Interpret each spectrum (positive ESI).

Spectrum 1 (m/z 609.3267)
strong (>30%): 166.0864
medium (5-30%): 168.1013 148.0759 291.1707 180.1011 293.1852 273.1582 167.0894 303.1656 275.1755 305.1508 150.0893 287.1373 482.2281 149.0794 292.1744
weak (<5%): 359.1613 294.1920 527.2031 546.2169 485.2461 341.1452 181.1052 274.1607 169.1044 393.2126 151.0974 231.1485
C33H45N4O7+; most likely C33H44N4O7 as [M+H]+. No structure assigned. Likely class: Tetrapyrroles and derivatives. Confidence 0.86. Retention time: 5.2 min.
Structure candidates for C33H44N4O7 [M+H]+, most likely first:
CCC1=C(C)C(Cc2[nH]c(Cc3[nH]c(CC4NC(=O)C(C)=C4CCO)c(C)c3CCC(=O)O)c(CCC(=O)O)c2C)NC1=O (0.10)
something else (0.90)
Assigned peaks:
482.2281 C26H32N3O6+
359.1613 C19H23N2O5+
303.1656 C12H23N4O5+
294.1920 C13H28NO6+
293.1852 C16H25N2O3+
291.1707 C16H23N2O3+
275.1755 C16H23N2O2+
180.1011 C10H14NO2+
168.1013 C9H14NO2+
166.0864 C9H12NO2+
148.0759 C9H10NO+

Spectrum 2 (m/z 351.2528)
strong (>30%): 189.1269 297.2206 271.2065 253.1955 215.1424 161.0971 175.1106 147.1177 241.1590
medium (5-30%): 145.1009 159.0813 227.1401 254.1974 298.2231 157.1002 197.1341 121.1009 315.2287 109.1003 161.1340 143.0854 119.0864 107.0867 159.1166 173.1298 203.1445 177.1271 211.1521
Losses from the precursor: 3 H2O to 297.2206. Tentative formulas, best first: C21H35O4+ (39% of fragment height). Top candidate: [M+H]+ of C21H34O4. Under C21H35O4+: fragment formulas: 297.2206 C21H29O+, 271.2065 C19H27O+, 253.1955 C19H25+, 189.1269 C13H17O+, 177.1271 C12H17O+, 161.0971 C11H13O+, 159.1166 C12H15+, 159.0813 C11H11O+, 157.1002 C12H13+, 147.1177 C11H15+, 145.1009 C11H13+, 143.0854 C11H11+, 121.1009 C9H13+, 119.0864 C9H11+, 109.1003 C8H13+. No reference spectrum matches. Retention time: 5.3 min.

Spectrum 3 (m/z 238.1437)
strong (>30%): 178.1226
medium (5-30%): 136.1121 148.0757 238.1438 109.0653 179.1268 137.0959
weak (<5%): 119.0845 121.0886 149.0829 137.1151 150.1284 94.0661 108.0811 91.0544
C13H20NO3+; most likely C13H19NO3 as [M+H]+. No structure assigned. Confidence 0.86. Retention time: 5.4 min.
Assigned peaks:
238.1438 precursor
178.1226 C11H16NO+
148.0757 C9H10NO+
137.0959 C9H13O+
136.1121 C9H14N+
109.0653 C7H9O+

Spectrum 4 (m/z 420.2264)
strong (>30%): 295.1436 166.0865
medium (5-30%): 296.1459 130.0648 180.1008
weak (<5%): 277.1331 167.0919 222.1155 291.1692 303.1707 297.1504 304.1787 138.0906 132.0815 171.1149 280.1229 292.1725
Ion formula probably C25H30N3O3+. Confidence 0.61. Retention time: 5.5 min.
Assigned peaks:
295.1436 C18H19N2O2+
166.0865 C9H12NO2+
130.0648 C9H8N+

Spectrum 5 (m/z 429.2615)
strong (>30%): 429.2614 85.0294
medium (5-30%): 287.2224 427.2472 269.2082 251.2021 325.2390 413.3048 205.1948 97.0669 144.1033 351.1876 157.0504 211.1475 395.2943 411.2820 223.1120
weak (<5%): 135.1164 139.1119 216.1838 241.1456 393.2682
Ion formula probably C24H38NaO5+. This scan alone may not settle the call. Confidence 0.83. Retention time: 5.5 min.
Assigned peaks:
429.2614 precursor
287.2224 C16H31O4+
269.2082 C14H30NaO3+
223.1120 C16H15O+
211.1475 C16H19+
205.1948 C15H25+
157.0504 C7H9O4+
139.1119 C9H15O+
135.1164 C10H15+
85.0294 C4H5O2+

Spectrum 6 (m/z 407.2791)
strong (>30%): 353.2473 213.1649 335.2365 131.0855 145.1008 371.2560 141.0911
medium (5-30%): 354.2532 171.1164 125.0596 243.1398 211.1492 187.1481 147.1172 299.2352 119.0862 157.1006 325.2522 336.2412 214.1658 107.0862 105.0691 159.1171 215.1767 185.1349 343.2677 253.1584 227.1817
C24H39O5+; most likely C24H38O5 as [M+H]+. No structure assigned. Likely class: Steroids and steroid derivatives. Confidence 0.87. Retention time: 5.6 min.
Structure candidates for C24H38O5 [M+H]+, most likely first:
CC(CCC(=O)O)C1CCC2C3C(=CC(O)C12C)C1(C)CCC(O)CC1CC3O (0.10)
3alpha,12beta-Dihydroxy-11-oxo-5beta-cholan-24-oic Acid, CC(CCC(=O)O)C1CCC2C3CCC4CC(O)CCC4(C)C3C(=O)C(O)C12C (0.06)
CC(CCC(=O)O)C1CCC2C3C(O)CC4CC(O)CCC4(C)C3C(=O)CC12C (0.03)
something else (0.81)
Assigned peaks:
353.2473 C24H33O2+
335.2365 C24H31O+
325.2522 C23H33O+
187.1481 C14H19+
171.1164 C13H15+
159.1171 C12H15+
157.1006 C12H13+
147.1172 C11H15+
145.1008 C11H13+
141.0911 C8H13O2+
131.0855 C10H11+
125.0596 C7H9O2+
119.0862 C9H11+
107.0862 C8H11+
105.0691 C8H9+

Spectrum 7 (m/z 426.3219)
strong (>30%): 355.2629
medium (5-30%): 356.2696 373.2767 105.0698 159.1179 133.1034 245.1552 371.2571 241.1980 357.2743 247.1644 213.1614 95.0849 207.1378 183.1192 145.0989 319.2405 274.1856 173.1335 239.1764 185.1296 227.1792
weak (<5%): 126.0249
Likely cholic acid, CC(CCC(=O)O)C1CCC2C3C(O)CC4CC(O)CCC4(C)C3CC(O)C12C or a close isomer (C24H40O5, [M+NH4]+). Likely class: Steroids and steroid derivatives. This ion alone may not settle the call. Confidence 0.71. Retention time: 5.6 min.
Assigned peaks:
355.2629 C24H35O2+
227.1792 C17H23+
207.1378 C13H19O2+
173.1335 C13H17+
105.0698 C8H9+
95.0849 C7H11+

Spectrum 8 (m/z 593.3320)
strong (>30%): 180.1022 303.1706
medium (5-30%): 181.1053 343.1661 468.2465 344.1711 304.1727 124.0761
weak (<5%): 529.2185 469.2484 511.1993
Tentatively Urobilinogen, CCC1=C(C)C(Cc2[nH]c(Cc3[nH]c(CC4NC(=O)C(C)=C4CC)c(C)c3CCC(=O)O)c(CCC(=O)O)c2C)NC1=O (C33H44N4O6, [M+H]+). Likely class: Tetrapyrroles and derivatives. Confidence 0.69. Retention time: 5.7 min.
Structure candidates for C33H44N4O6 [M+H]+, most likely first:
Urobilinogen, CCC1=C(C)C(Cc2[nH]c(Cc3[nH]c(CC4NC(=O)C(C)=C4CC)c(C)c3CCC(=O)O)c(CCC(=O)O)c2C)NC1=O (0.69)
CCC1=C(C)C(Cc2[nH]c(Cc3[nH]c(CC4NC(=O)C(CC)=C4C)c(C)c3CCC(=O)O)c(CCC(=O)O)c2C)NC1=O (0.06)
something else (0.25)
Assigned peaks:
343.1661 C19H23N2O4+
303.1706 C17H23N2O3+
180.1022 C10H14NO2+
124.0761 C7H10NO+

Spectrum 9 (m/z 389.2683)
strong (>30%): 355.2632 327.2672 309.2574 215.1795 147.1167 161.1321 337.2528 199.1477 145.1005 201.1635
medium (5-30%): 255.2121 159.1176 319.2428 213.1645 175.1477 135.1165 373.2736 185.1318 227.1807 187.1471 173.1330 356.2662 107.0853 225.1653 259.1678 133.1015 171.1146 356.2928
The ion is C24H37O4+. Likely class: Steroids and steroid derivatives. Confidence 0.96. Retention time: 5.8 min.
Assigned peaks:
327.2672 C23H35O+
309.2574 C23H33+
215.1795 C16H23+
213.1645 C16H21+
201.1635 C15H21+
199.1477 C15H19+
185.1318 C14H17+
175.1477 C13H19+
173.1330 C13H17+
161.1321 C12H17+
159.1176 C12H15+
147.1167 C11H15+
145.1005 C11H13+
135.1165 C10H15+
133.1015 C10H13+
107.0853 C8H11+

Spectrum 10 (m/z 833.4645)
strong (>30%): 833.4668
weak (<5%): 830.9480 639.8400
Ion formula probably C43H70NaO14+. This scan alone may not settle the call. Retention time: 5.8 min.

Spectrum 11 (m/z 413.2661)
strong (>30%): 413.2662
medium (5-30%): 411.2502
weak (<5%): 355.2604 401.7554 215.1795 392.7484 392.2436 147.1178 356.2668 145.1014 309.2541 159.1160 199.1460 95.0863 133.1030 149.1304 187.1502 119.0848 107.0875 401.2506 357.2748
The ion is C24H38NaO4+. Retention time: 6.1 min.

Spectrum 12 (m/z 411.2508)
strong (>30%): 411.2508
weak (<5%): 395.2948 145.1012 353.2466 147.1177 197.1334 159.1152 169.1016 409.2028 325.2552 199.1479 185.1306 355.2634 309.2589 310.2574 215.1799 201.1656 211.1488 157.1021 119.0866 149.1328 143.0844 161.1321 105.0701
C24H36NaO4+; most likely C24H36O4 as [M+Na]+. No structure assigned. Likely class: Steroids and steroid derivatives. Confidence 0.92. Retention time: 6.1 min.
Structure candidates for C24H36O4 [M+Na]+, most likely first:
3,12-Diketocholanic acid, CC(CCC(=O)O)C1CCC2C3CCC4CC(=O)CCC4(C)C3CC(=O)C12C (0.41)
3,7-Diketocholanic acid, CC(CCC(=O)O)C1CCC2C3C(=O)CC4CC(=O)CCC4(C)C3CCC12C (0.04)
something else (0.55)
Assigned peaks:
411.2508 precursor
353.2466 C24H33O2+
215.1799 C16H23+
211.1488 C16H19+
199.1479 C15H19+
197.1334 C15H17+
169.1016 C13H13+
161.1321 C12H17+
157.1021 C12H13+
149.1328 C11H17+
147.1177 C11H15+
145.1012 C11H13+
105.0701 C8H9+

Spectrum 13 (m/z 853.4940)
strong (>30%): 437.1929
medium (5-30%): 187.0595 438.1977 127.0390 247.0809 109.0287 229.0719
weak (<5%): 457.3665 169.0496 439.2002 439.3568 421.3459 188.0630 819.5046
C45H73O15+; most likely C45H72O15 as [M+H]+. No structure assigned. Retention time: 6.2 min.

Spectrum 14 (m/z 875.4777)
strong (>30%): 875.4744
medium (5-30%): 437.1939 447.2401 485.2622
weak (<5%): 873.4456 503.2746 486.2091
Ion formula probably C45H72NaO15+. This ion alone may not settle the call. Retention time: 6.2 min.

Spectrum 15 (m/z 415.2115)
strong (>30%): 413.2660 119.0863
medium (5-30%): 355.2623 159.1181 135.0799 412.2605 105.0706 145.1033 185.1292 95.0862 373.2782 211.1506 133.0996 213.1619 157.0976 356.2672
Ion formula probably C24H31O6+. Retention time: 6.2 min.

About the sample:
Species: Acinonyx jubatus
Mass spectrometer: maXis
Treatment: diet change to new meat diet
Material: feces
Health: healthy
Time: DAY 12
Method: C18 positive ESI maXis
Study: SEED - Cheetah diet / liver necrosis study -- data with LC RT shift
